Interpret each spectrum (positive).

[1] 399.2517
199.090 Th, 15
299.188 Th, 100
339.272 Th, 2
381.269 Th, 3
Composition C18H40O7P+; not identified further. This scan alone may not settle the call. Observed at 6.3 min.

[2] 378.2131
95.086 Th, 42 = C7H11+
97.065 Th, 100 = C6H9O+
99.044 Th, 78 = C5H7O2+
101.060 Th, 52 = C5H9O2+
109.102 Th, 31 = C8H13+
111.080 Th, 29 = C7H11O+
113.060 Th, 64 = C6H9O2+
115.075 Th, 75 = C6H11O2+
123.081 Th, 69 = C8H11O+
131.071 Th, 46 = C6H11O3+
141.092 Th, 58 = C8H13O2+
142.100 Th, 75
144.122 Th, 23
360.295 Th, 33
Tentative composition C17H32NO8+. The call may need more than this one scan. Estimated probability 0.59. Observed at 6.3 min.

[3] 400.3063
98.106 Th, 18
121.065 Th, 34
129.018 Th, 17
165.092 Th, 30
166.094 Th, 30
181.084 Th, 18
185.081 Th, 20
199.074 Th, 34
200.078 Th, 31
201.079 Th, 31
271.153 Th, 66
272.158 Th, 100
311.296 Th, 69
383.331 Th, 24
Tentative composition C22H42NO5+. This scan alone may not settle the call. Observed at 6.3 min.

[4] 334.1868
97.065 Th, 100 = C6H9O+
99.044 Th, 93 = C5H7O2+
101.060 Th, 67 = C5H9O2+
109.065 Th, 36 = C7H9O+
109.101 Th, 22 = C8H13+
111.081 Th, 25 = C7H11O+
113.060 Th, 51 = C6H9O2+
115.075 Th, 58 = C6H11O2+
123.080 Th, 52 = C8H11O+
131.071 Th, 60 = C6H11O3+
141.092 Th, 34 = C8H13O2+ (C7H15NO5 lost)
169.086 Th, 59 = C9H13O3+ (C6H15NO4 lost)
215.129 Th, 61 = C11H19O4+ (C4H9NO3 lost)
316.189 Th, 26
Ion C15H28NO7+, likely [M+NH4]+ of C15H24O7; structure open. This scan alone may not settle the call. Estimated probability 0.74. Observed at 6.4 min.

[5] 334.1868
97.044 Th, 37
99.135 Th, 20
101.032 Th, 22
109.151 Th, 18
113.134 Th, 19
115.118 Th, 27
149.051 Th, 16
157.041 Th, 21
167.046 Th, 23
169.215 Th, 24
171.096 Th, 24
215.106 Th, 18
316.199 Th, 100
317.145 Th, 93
Tentative composition C15H28NO7+. This scan alone may not settle the call. Observed at 6.4 min.

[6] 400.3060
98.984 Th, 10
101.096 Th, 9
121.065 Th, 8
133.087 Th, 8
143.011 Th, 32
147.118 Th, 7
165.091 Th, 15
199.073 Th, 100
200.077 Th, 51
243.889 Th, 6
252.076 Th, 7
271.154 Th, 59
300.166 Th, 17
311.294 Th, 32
Composition C22H42NO5+; not identified further. Much of the strong signal is not assigned to this ion. Observed at 6.4 min.

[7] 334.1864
95.085 Th, 30 = C7H11+
97.065 Th, 100 = C6H9O+
99.044 Th, 73 = C5H7O2+
101.059 Th, 61 = C5H9O2+
109.101 Th, 30 = C8H13+
111.044 Th, 36 = C6H7O2+
111.081 Th, 34 = C7H11O+
113.060 Th, 67 = C6H9O2+
115.075 Th, 51 = C6H11O2+
119.086 Th, 34 = C9H11+
121.100 Th, 30
131.071 Th, 43 = C6H11O3+
169.086 Th, 45 = C9H13O3+ (C6H15NO4 lost)
215.129 Th, 73 = C11H19O4+ (C4H9NO3 lost)
Ion C15H28NO7+, likely [M+NH4]+ of C15H24O7; structure open. This scan alone may not settle the call. Estimated probability 0.75. Observed at 6.5 min.

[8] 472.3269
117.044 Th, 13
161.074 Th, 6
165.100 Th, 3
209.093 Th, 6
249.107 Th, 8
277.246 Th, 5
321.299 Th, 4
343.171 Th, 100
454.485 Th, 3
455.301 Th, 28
Composition C25H46NO7+; not identified further. This scan alone may not settle the call. Much of the strong signal is not assigned to this ion. Observed at 6.6 min.

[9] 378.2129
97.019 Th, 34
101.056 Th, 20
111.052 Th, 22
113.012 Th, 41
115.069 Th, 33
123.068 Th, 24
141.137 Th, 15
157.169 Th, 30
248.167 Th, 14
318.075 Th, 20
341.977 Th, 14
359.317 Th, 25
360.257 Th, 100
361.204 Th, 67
By mass alone: 157.169 C9H21N2+. Formula: undetermined. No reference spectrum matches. Observed at 6.6 min.

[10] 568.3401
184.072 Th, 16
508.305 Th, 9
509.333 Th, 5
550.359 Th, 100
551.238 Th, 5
Composition C30H51NO7P+; not identified further. This scan alone may not settle the call. Much of the strong signal is not assigned to this ion. Observed at 6.7 min.

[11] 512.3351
104.107 Th, 76 = C5H14NO+
125.000 Th, 2
133.086 Th, 4
184.074 Th, 100 = C5H15NO4P+
258.111 Th, 5 = C8H21NO6P+
329.270 Th, 2
494.326 Th, 13 = C24H49NO7P+ (H2O lost)
512.336 Th, 51 = C24H51NO8P+ precursor
A weak lead: LPC 16:0;O, C24H50NO8P, [M+H]+. Estimated probability 0.99. Observed at 6.7 min.

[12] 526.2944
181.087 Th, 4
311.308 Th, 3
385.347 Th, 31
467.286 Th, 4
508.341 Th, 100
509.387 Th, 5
Tentative composition C27H45NO7P+. This scan alone may not settle the call. Observed at 6.8 min.

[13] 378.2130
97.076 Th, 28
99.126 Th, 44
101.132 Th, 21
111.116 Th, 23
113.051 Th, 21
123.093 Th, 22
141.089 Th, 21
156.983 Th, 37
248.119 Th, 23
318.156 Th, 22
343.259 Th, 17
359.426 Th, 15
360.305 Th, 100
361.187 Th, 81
Precursor loses NH3 to 361.187. By mass alone: 111.116 C8H15+, 101.132 C7H17+, 97.076 C5H9N2+. Formula: undetermined. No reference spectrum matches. Observed at 6.8 min.

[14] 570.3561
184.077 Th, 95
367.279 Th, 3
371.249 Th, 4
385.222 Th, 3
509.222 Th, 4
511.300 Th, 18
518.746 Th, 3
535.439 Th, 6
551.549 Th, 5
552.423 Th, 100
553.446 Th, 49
Tentative composition C30H53NO7P+. Much of the strong signal is not assigned to this ion. Observed at 6.8 min.

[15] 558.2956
104.107 Th, 100 = C5H14NO+
133.086 Th, 3
201.112 Th, 2
283.264 Th, 2
319.195 Th, 8
443.188 Th, 4
455.189 Th, 3
499.223 Th, 33 = C23H41KO7P+ (C3H9N lost)
502.261 Th, 4
558.291 Th, 13 = C26H50KNO7P+ precursor
Likely the lipid LPC 18:2 (C26H50NO7P, [M+K]+). This ion alone may not settle the call. Estimated probability 0.79. Observed at 6.9 min.

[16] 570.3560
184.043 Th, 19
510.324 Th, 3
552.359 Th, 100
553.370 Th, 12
Composition C30H53NO7P+; not identified further. This scan alone may not settle the call. Much of the strong signal is not assigned to this ion. Observed at 7.0 min.

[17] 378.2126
97.064 Th, 60 = C6H9O+
99.044 Th, 100 = C5H7O2+
101.060 Th, 34 = C5H9O2+
109.101 Th, 19 = C8H13+
111.043 Th, 16
111.081 Th, 27 = C7H11O+
113.060 Th, 36 = C6H9O2+
115.076 Th, 42 = C6H11O2+
123.081 Th, 39 = C8H11O+
123.117 Th, 19 = C9H15+
139.076 Th, 21 = C8H11O2+
141.091 Th, 42 = C8H13O2+
142.100 Th, 27
360.254 Th, 24
Tentative composition C17H32NO8+. The call may need more than this one scan. Estimated probability 0.71. Observed at 7.0 min.

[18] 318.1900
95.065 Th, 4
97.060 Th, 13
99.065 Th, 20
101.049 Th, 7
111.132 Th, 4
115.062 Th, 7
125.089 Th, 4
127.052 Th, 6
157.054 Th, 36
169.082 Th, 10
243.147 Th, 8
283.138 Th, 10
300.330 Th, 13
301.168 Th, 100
Tentative composition C15H28NO6+. This scan alone may not settle the call. Much of the strong signal is not assigned to this ion. Observed at 7.1 min.

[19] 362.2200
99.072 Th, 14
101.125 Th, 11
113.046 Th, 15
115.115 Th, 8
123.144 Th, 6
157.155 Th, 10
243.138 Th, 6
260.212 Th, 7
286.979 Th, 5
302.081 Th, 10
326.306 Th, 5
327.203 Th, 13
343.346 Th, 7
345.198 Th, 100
Composition C17H32NO7+; not identified further. This scan alone may not settle the call. Observed at 7.1 min.

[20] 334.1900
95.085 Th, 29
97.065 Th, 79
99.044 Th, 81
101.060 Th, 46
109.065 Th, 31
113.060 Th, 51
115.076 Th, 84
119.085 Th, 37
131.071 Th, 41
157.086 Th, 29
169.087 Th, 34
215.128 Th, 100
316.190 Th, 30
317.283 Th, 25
By mass alone: 169.087 C9H13O3+, 131.071 C6H11O3+, 119.085 C9H11+, 113.060 C6H9O2+, 95.085 C7H11+. Formula: undetermined. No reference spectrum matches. Observed at 7.1 min.

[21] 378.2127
95.085 Th, 27 = C7H11+
95.127 Th, 28
97.065 Th, 88 = C6H9O+
99.044 Th, 100 = C5H7O2+
101.059 Th, 56 = C5H9O2+
109.102 Th, 29
111.081 Th, 31 = C7H11O+
113.059 Th, 27 = C6H9O2+
115.076 Th, 79 = C6H11O2+
123.080 Th, 60 = C8H11O+
125.060 Th, 32 = C7H9O2+
141.091 Th, 47 = C8H13O2+
142.100 Th, 34
360.292 Th, 33
Tentative composition C17H32NO8+. The call may need more than this one scan. Estimated probability 0.67. Observed at 7.2 min.

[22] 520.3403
184.041 Th, 23
459.363 Th, 3
460.285 Th, 23 = C23H43NO6P+ (C3H8O lost)
461.241 Th, 25
502.327 Th, 100 = C26H49NO6P+ (H2O lost)
503.209 Th, 13
520.348 Th, 12
A weak lead: LPC 18:2, C26H50NO7P, [M+H]+. This scan alone may not settle the call. Estimated probability 0.54. Observed at 7.2 min.

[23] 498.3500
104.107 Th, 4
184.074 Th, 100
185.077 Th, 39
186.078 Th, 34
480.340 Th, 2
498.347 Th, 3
Tentative composition C24H51NO7P+. The selected precursor is its M+2 isotope peak. Estimated probability 0.56. Observed at 7.3 min.

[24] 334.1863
91.054 Th, 25 = C7H7+
95.086 Th, 16 = C7H11+
97.065 Th, 54 = C6H9O+
99.044 Th, 46 = C5H7O2+
101.060 Th, 41 = C5H9O2+
109.065 Th, 17 = C7H9O+
113.060 Th, 33 = C6H9O2+
115.075 Th, 36 = C6H11O2+
123.081 Th, 26 = C8H11O+
153.092 Th, 14 = C9H13O2+ (C6H15NO5 lost)
157.086 Th, 17 = C8H13O3+ (C7H15NO4 lost)
169.085 Th, 33
215.128 Th, 100 = C11H19O4+ (C4H9NO3 lost)
241.273 Th, 27
Ion C15H28NO7+, likely [M+NH4]+ of C15H24O7; structure open. This scan alone may not settle the call. Estimated probability 0.73. Observed at 7.3 min.

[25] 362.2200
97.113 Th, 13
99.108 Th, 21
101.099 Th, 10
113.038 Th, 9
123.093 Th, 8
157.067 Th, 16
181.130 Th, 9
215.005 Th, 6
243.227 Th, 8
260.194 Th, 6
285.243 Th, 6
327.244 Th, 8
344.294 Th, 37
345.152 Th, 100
Composition C17H32NO7+; not identified further. This scan alone may not settle the call. Observed at 7.5 min.

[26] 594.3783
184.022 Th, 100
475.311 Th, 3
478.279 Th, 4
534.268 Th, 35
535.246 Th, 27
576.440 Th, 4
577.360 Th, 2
Composition C29H57NO9P+; not identified further. This scan alone may not settle the call. Observed at 7.5 min.

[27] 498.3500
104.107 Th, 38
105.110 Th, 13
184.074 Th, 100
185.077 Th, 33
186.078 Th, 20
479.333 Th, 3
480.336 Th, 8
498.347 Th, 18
Tentative composition C24H51NO7P+. The selected precursor is its M+2 isotope peak. Estimated probability 0.55. Observed at 7.5 min.

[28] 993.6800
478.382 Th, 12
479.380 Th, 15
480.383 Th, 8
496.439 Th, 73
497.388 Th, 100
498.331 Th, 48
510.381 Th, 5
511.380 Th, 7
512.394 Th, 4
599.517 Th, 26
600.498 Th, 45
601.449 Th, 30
Tentative composition C48H101N2O14P2+. The selected precursor is its M+2 isotope peak. Estimated probability 0.76. Observed at 7.6 min.

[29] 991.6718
478.341 Th, 16
496.345 Th, 100
510.353 Th, 8
599.424 Th, 45 = C30H65O7P2+
Composition C48H101N2O14P2+; not identified further. This scan alone may not settle the call. Estimated probability 0.97. Observed at 7.7 min.

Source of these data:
MS platform: LTQ Velos ETD
Preparation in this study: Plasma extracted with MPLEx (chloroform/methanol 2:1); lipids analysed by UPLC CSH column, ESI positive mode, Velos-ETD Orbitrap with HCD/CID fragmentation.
Run type: pooled QC
Method: LC-MS/MS lipidomics, positive mode
Data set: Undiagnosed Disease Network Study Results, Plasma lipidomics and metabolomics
